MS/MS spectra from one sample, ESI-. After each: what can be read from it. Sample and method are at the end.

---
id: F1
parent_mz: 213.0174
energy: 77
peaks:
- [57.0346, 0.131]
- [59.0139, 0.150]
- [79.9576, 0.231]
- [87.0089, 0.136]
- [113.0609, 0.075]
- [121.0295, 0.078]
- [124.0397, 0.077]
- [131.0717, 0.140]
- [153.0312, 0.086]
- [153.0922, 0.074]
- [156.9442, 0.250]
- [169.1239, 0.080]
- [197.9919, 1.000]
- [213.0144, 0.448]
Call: Tentative composition C6H10ClO6-. A better scan would help confirm this. Elutes at 2.4 min.

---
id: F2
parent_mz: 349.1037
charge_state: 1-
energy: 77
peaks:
- [61.9884, 0.034]
- [121.0296, 1.000, "C7H5O2-"]
- [227.0675, 0.031]
Call: Tentative composition C16H17N2O7-. Elutes at 2.4 min.

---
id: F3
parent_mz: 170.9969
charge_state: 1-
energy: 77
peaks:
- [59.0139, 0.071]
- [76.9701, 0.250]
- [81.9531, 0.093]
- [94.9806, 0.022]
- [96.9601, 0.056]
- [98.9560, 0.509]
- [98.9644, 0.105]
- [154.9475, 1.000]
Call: Likely inorganic or metal-containing ion. Elutes at 2.4 min.

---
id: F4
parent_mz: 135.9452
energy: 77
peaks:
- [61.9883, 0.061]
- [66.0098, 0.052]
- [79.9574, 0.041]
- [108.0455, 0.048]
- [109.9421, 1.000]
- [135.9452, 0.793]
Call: Likely inorganic or metal-containing ion. Elutes at 2.4 min.

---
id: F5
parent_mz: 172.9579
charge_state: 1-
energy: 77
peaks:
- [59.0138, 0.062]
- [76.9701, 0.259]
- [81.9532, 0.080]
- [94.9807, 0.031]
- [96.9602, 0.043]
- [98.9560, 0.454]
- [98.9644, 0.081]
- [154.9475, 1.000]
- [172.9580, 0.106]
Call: Likely inorganic or metal-containing ion. The spectrum may be mixed. Elutes at 2.4 min.

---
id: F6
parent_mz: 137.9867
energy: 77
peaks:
- [63.9625, 0.040]
- [79.9574, 1.000]
- [80.9652, 0.394, "HO3S- (C2H3NO lost)"]
- [93.9730, 0.242]
- [111.9376, 0.054]
- [119.9762, 0.069, "C2H2NO3S- (H2O lost)"]
- [120.9840, 0.084]
- [125.9630, 0.101]
- [137.9867, 0.579, "precursor"]
Call: [M-H]- of C2H5NO4S; best candidate, uncertain: 2-nitrosoethanesulfonic acid, O=NCCS(=O)(=O)O. Class: Organic sulfonic acids and derivatives. Elutes at 2.4 min.
Chance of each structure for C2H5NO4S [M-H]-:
  2-nitrosoethanesulfonic acid, O=NCCS(=O)(=O)O, p=52%
  none of these, p=48%

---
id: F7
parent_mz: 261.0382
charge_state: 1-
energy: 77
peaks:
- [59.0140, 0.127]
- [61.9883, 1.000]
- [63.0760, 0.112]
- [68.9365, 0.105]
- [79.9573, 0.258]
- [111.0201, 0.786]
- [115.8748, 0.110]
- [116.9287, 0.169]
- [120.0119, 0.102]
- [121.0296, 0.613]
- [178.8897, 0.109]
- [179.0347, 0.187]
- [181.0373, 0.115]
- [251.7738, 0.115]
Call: Low-mass fragments fit 111.0201 C4H3N2O2-, 59.0140 C2H3O2-. Elutes at 2.4 min.

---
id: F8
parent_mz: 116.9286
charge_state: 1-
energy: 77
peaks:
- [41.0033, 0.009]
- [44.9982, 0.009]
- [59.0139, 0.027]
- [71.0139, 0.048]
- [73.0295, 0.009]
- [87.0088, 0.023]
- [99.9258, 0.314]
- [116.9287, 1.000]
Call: Not annotated. Elutes at 2.4 min.

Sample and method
Organism or sample type: Mus musculus
Acquired on: Thermo orbitrap exploris 240
Study design: Differentiated mouse brown adipocytes, control (empty vector) and MBC knockout, were traced with 13C-labelled branched-chain amino acids (Leu, Ile, Val) to follow carbon flux. Cells were collected at 2, 6 and 24 h after switching to the tracer medium, with unlabeled control cells.
Genotype: control (empty vector)
Material: differentiated brown adipocytes
Treatment: unlabeled BCAA
Sample: chromatography: HILIC; ACQUITY UPLC BEH Amide (100 × 2.1mm, 1.7um)
Study: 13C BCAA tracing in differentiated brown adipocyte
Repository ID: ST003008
